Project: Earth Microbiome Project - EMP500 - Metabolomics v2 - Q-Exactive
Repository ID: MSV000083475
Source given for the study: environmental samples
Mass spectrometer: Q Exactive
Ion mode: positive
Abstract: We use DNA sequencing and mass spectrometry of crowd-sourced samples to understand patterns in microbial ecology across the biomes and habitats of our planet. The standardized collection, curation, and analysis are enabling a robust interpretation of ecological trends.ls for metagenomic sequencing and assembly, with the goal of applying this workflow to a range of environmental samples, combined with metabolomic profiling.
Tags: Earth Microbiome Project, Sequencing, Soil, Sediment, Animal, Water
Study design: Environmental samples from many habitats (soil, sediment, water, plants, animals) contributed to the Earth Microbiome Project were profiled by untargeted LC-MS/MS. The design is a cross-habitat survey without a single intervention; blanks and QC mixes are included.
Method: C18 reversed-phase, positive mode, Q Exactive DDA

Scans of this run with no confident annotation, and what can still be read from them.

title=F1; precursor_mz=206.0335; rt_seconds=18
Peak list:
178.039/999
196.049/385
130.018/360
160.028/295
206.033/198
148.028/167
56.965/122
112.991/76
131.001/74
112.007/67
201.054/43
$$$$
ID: Reads as calcium adduct ion (CaC5H12NO5+). Confidence 0.91.

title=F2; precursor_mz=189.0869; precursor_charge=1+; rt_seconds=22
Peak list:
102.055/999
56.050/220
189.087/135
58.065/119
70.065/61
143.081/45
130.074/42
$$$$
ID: Tentatively 2-[3-(carboxymethyl)imidazolidin-1-yl]acetic acid, O=C(O)CN1CCN(CC(=O)O)C1 (C7H12N2O4, [M+H]+). Confidence 0.63.
Annotated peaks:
189.087 = C7H13N2O4+ (precursor)
143.081 = C6H11N2O2+ loss of CH2O2
102.055 = C4H8NO2+ loss of C3H5NO2
70.065 = C4H8N+
58.065 = C3H8N+
56.050 = C3H6N+
Candidates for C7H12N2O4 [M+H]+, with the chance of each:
2-[3-(carboxymethyl)imidazolidin-1-yl]acetic acid, O=C(O)CN1CCN(CC(=O)O)C1 (0.63)
other (0.37)

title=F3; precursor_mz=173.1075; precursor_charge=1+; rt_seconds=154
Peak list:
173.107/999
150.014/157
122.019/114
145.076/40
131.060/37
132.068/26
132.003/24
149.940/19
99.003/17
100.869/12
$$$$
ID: Best ion formula, uncertain: C11H13N2+. A better scan would help confirm this.
